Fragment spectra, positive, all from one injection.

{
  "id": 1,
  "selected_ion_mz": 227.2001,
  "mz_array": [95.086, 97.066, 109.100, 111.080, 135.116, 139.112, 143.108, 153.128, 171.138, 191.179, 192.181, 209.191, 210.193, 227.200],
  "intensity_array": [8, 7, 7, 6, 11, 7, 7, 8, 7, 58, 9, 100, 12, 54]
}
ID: Tentatively delta-Tetradecalactone, CCCCCCCCCC1CCCC(=O)O1 or a related isomer (C14H26O2, [M+H]+). Retention time: 393 s.
Structure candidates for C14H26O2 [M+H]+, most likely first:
delta-Tetradecalactone, CCCCCCCCCC1CCCC(=O)O1 (36%)
gamma-Tetradecalactone, CCCCCCCCCCC1CCC(=O)O1 (7%)
8-heptyloxocan-2-one, CCCCCCCC1CCCCCC(=O)O1 (4%)
something else (53%)
Peaks:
95.086 C7H11+
109.100 C8H13+
111.080 C7H11O+
139.112 C9H15O+ (C5H12O lost)
153.128 C10H17O+ (C4H10O lost)
171.138 C10H19O2+ (C4H8 lost)
191.179 C14H23+ (2 H2O lost)
209.191 C14H25O+ (H2O lost)
227.200 C14H27O2+ (precursor)

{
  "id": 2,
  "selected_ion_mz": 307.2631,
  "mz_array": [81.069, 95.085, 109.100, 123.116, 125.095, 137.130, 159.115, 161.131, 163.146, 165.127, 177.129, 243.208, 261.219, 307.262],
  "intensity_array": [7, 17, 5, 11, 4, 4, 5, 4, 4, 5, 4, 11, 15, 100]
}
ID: Tentatively the lipid FA 18:3 ethyl ester (C20H34O2, [M+H]+). Retention time: 427 s.
Peaks:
81.069 C6H9+
95.085 C7H11+
109.100 C8H13+
123.116 C9H15+
125.095 C8H13O+
159.115 C12H15+
161.131 C12H17+
165.127 C11H17O+
261.219 C18H29O+ (C2H6O lost)
307.262 C20H35O2+ (precursor)

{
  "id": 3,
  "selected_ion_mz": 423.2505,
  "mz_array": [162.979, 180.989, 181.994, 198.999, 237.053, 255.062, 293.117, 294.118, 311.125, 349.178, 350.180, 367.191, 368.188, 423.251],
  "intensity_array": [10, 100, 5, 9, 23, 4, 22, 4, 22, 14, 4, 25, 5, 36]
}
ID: [M+H]+ of C20H39O7P, probably dibutyl 2-dibutoxyphosphorylbutanedioate, CCCCOC(=O)CC(C(=O)OCCCC)P(=O)(OCCCC)OCCCC. Retention time: 407 s.
Structure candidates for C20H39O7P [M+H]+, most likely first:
dibutyl 2-dibutoxyphosphorylbutanedioate, CCCCOC(=O)CC(C(=O)OCCCC)P(=O)(OCCCC)OCCCC (76%)
something else (24%)
Peaks:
162.979 C4H4O5P+
180.989 C4H6O6P+
198.999 C4H8O7P+
237.053 C8H14O6P+
255.062 C8H16O7P+
293.117 C12H22O6P+
311.125 C12H24O7P+
349.178 C16H30O6P+ (C4H10O lost)
423.251 C20H40O7P+ (precursor)

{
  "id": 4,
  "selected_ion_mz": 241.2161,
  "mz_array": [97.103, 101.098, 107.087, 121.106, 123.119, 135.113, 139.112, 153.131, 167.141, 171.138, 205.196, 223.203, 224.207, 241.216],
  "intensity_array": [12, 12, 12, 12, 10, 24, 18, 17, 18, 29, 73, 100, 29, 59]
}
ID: Ion formula C15H29O2+; adduct and structure open. A better scan would help confirm this. Retention time: 412 s.

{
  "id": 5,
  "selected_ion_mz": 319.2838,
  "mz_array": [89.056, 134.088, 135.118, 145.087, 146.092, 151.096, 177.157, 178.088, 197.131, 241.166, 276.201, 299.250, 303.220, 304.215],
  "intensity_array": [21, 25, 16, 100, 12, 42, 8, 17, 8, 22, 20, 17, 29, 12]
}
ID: Best ion formula, uncertain: C18H39O4+. A better scan would help confirm this. Retention time: 404 s.

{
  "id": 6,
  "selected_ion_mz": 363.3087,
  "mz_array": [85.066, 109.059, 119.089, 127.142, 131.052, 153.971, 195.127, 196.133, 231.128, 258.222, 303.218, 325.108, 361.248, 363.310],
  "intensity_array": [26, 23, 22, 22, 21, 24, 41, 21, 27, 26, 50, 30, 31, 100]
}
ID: Ion formula C20H43O5+; adduct and structure open. A better scan would help confirm this. Much of the strong signal is not assigned to this ion. Retention time: 404 s.

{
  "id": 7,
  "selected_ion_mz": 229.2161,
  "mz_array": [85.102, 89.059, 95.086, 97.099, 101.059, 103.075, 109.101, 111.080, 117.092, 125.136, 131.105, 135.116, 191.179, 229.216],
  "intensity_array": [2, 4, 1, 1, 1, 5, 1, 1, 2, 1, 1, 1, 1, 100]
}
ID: Probably FA 14:0, C14H28O2, as [M+H]+. Retention time: 420 s.
Peaks:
85.102 C6H13+
95.086 C7H11+
101.059 C5H9O2+
103.075 C5H11O2+
109.101 C8H13+
111.080 C7H11O+
117.092 C6H13O2+
131.105 C7H15O2+ (C7H14 lost)
229.216 C14H29O2+ (precursor)

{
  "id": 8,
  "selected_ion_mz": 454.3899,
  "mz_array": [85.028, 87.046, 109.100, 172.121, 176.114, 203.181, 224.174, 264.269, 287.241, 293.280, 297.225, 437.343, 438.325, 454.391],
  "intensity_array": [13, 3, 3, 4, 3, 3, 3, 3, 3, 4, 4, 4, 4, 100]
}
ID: Best ion formula, uncertain: C27H52NO4+. A better scan would help confirm this. Retention time: 425 s.

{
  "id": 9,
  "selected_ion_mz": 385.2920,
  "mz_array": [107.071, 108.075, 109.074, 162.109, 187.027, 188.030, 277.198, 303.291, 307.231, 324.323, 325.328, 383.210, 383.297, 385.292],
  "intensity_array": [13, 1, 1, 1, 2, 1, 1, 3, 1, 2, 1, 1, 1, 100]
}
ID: Tentatively 3,6,9,12-Tetraoxatetracosan-1-ol, CCCCCCCCCCCCOCCOCCOCCOCCO or a related isomer (C20H42O5, [M+Na]+). Another ion of the same compound would help confirm this. Retention time: 401 s.
Peaks:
107.071 C4H11O3+
303.291 C18H39O3+ (C2H3NaO2 lost)
385.292 C20H42NaO5+ (precursor)

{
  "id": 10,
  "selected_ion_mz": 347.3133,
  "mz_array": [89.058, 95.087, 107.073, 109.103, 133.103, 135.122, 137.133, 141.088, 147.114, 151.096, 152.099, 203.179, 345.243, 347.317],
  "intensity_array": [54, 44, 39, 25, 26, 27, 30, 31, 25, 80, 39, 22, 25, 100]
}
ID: Ion formula C20H43O4+; adduct and structure open. A better scan would help confirm this. Much of the strong signal is not assigned to this ion. Retention time: 410 s.

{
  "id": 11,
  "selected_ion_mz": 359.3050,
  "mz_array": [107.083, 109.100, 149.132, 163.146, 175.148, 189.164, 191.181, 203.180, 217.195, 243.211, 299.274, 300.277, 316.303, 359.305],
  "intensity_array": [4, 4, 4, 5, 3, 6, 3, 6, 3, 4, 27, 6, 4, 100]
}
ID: Best ion formula, uncertain: C23H39N2O+. Retention time: 410 s.
Structure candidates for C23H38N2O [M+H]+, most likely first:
CC(C)C1CCC2C3CC=C4CC(NC(N)=O)CCC4(C)C3CCC12C (in silico) (7%)
C=C(CN(N)C=O)C1CCC2C3CCC4CC(C)CCC4C3CCC12C (5%)
something else (88%)
Peaks:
109.100 C8H13+
149.132 C11H17+
175.148 C13H19+
189.164 C14H21+
203.180 C15H23+
217.195 C16H25+
243.211 C18H27+
299.274 C22H35+ (CH4N2O lost)
359.305 C23H39N2O+ (precursor)

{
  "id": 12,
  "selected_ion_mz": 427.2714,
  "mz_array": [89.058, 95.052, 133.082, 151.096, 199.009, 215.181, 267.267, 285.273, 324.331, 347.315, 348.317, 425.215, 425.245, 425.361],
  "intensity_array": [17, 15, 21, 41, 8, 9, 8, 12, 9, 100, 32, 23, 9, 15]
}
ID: Likely 2-[2-(2-tetradecoxyethoxy)ethoxy]ethyl hydrogen sulfate, CCCCCCCCCCCCCCOCCOCCOCCOS(=O)(=O)O or a close isomer (C20H42O7S, [M+H]+). Retention time: 412 s.
Structure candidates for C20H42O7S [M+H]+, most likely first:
2-[2-(2-tetradecoxyethoxy)ethoxy]ethyl hydrogen sulfate, CCCCCCCCCCCCCCOCCOCCOCCOS(=O)(=O)O (71%)
something else (29%)
Peaks:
151.096 C6H15O4+
267.267 C18H35O+
347.315 C20H43O4+ (SO3 lost)

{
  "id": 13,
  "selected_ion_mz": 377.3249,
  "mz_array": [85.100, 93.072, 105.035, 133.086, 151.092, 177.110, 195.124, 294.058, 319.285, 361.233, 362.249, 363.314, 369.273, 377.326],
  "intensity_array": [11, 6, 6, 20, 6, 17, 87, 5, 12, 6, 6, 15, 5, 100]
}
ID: C21H45O5+; most likely C21H44O5 as [M+H]+. No structure assigned. Retention time: 401 s.

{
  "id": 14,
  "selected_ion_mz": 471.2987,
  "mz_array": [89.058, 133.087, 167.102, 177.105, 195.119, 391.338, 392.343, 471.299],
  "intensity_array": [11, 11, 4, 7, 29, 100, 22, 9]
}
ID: Best ion formula, uncertain: C22H47O8S+. Another ion of the same compound would help confirm this. Retention time: 415 s.
Peaks:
195.119 C12H19S+
391.338 C22H47O5+ (SO3 lost)
471.299 C22H47O8S+ (precursor)

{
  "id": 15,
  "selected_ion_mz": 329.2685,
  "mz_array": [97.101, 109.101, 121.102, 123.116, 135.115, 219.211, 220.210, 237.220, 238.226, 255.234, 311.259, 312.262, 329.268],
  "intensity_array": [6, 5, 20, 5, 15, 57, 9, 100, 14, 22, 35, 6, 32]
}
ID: Probably MG 16:1, C19H36O4, as [M+H]+. Retention time: 408 s.
Peaks:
97.101 C7H13+
109.101 C8H13+
121.102 C9H13+
123.116 C9H15+
219.211 C16H27+
237.220 C16H29O+ (C3H8O3 lost)
311.259 C19H35O3+ (H2O lost)
329.268 C19H37O4+ (precursor)

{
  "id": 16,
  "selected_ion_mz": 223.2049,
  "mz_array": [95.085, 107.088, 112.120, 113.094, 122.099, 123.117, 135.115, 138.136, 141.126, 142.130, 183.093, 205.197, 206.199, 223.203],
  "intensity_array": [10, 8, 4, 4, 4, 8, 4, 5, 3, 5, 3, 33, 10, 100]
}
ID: Ion formula C15H27O+; adduct and structure open. A better scan would help confirm this. Retention time: 413 s.

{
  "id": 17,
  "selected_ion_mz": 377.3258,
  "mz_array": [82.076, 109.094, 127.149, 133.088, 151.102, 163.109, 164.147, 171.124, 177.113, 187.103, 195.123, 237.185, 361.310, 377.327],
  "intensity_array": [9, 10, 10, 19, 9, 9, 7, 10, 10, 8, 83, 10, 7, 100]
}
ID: C21H45O5+; most likely C21H44O5 as [M+H]+. No structure assigned. Retention time: 405 s.
Structure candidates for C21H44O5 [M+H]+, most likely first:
2-[2-[2-(2-tridecoxyethoxy)ethoxy]ethoxy]ethanol, CCCCCCCCCCCCCOCCOCCOCCOCCO (38%)
2-[2-[2-(2-tridecan-6-yloxyethoxy)ethoxy]ethoxy]ethanol, CCCCCCCC(CCCCC)OCCOCCOCCOCCO (8%)
2-[2-[2-(2-tridecan-7-yloxyethoxy)ethoxy]ethoxy]ethanol, CCCCCCC(CCCCCC)OCCOCCOCCOCCO (8%)
2-[2-[2-(2-tridecan-5-yloxyethoxy)ethoxy]ethoxy]ethanol, CCCCCCCCC(CCCC)OCCOCCOCCOCCO (6%)
something else (40%)
Peaks:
127.149 C9H19+
195.123 C8H19O5+
377.327 C21H45O5+ (precursor)

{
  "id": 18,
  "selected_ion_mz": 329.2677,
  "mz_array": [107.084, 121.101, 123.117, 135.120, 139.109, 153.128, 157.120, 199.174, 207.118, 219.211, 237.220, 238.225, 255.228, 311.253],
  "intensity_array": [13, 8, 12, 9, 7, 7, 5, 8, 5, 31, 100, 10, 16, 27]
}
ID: Probably MG 16:1, C19H36O4, as [M+H]+. Retention time: 403 s.
Peaks:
121.101 C9H13+
123.117 C9H15+
153.128 C10H17O+
219.211 C16H27+
237.220 C16H29O+ (C3H8O3 lost)

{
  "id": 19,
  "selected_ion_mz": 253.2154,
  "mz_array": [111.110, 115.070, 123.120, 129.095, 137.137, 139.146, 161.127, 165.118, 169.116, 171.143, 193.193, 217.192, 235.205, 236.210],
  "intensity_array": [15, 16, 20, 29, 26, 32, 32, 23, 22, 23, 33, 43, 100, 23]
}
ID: C16H29O2+; most likely C16H28O2 as [M+H]+. No structure assigned. Much of the strong signal is not assigned to this ion. Retention time: 409 s.

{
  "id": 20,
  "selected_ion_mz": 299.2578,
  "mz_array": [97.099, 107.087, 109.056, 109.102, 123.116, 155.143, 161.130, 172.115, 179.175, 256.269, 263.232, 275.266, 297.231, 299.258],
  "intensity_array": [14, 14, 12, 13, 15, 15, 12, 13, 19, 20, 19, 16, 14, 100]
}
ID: C18H35O3+; most likely C18H34O3 as [M+H]+. No structure assigned. Retention time: 396 s.

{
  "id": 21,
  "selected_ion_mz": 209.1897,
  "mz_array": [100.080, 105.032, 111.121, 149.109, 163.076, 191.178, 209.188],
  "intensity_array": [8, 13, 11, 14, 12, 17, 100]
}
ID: Best ion formula, uncertain: C14H25O+. Retention time: 395 s.

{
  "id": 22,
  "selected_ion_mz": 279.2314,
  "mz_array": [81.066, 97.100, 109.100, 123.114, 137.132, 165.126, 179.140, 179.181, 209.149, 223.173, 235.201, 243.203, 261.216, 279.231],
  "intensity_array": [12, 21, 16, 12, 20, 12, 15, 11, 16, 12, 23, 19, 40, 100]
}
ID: Ion formula C18H31O2+; adduct and structure open. Much of the strong signal is not assigned to this ion. Retention time: 424 s.

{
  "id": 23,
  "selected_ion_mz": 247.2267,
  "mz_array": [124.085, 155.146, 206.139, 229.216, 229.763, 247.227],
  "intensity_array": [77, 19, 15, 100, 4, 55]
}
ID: Best ion formula, uncertain: C14H31O3+. A better scan would help confirm this. Retention time: 420 s.

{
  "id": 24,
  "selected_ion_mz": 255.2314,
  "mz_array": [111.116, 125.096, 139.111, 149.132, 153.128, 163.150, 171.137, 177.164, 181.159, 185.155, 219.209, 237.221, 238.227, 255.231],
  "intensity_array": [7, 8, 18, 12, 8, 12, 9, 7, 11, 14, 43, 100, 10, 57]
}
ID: Probably FA 16:1, C16H30O2, as [M+H]+. Retention time: 429 s.
Peaks:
111.116 C8H15+
125.096 C8H13O+
139.111 C9H15O+
153.128 C10H17O+
171.137 C10H19O2+ (C6H12 lost)
177.164 C13H21+ (C3H10O2 lost)
181.159 C12H21O+ (C4H10O lost)
185.155 C11H21O2+ (C5H10 lost)
219.209 C16H27+ (2 H2O lost)
237.221 C16H29O+ (H2O lost)
255.231 C16H31O2+ (precursor)

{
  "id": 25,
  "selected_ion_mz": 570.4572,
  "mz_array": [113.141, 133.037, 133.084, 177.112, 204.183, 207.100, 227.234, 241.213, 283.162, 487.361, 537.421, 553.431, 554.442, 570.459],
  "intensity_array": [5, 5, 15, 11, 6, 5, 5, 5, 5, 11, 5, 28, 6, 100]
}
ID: Ion formula C29H64NO9+; adduct and structure open. A better scan would help confirm this. Retention time: 399 s.

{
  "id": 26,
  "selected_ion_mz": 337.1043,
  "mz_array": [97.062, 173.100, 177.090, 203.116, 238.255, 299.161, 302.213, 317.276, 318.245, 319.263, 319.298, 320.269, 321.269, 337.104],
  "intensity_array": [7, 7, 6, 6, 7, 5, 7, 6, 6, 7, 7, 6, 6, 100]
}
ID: Best ion formula, uncertain: C18H18NaO5+. Another ion of the same compound would help confirm this. Retention time: 405 s.

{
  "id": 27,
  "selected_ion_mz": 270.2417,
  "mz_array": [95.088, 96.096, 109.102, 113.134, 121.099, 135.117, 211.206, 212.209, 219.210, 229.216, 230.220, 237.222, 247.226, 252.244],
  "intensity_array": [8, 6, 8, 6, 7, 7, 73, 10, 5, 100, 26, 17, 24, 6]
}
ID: Best ion formula, uncertain: C16H32NO2+. Retention time: 422 s.
Peaks:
113.134 C8H17+
135.117 C10H15+
211.206 C14H27O+ (C2H5NO lost)
229.216 C14H29O2+ (C2H3N lost)

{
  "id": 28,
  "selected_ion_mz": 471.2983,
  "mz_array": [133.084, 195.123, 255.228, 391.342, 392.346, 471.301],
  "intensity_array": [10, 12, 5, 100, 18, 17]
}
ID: Best ion formula, uncertain: C22H47O8S+. Another ion of the same compound would help confirm this. Retention time: 413 s.
Peaks:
195.123 C8H19O5+
391.342 C22H47O5+ (SO3 lost)
471.301 C22H47O8S+ (precursor)

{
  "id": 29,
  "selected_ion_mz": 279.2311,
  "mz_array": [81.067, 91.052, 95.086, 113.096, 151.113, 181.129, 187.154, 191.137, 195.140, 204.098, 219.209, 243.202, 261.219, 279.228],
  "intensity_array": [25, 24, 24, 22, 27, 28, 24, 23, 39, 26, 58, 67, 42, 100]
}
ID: Losses from the precursor: C2H4O2 to 219.209. Fragments with one fitting formula: 95.086 C7H11+. Retention time: 425 s.

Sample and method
Sample origin: Homo sapiens
Instrument: maXis
Preparation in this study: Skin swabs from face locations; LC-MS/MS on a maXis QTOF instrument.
Run details: material: facial skin swab; treatment: Colgate facial cleanser; time: day 1, 8 hours after first use
Title: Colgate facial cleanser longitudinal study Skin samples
Keywords: Facial cleanser, skin, temporal
MassIVE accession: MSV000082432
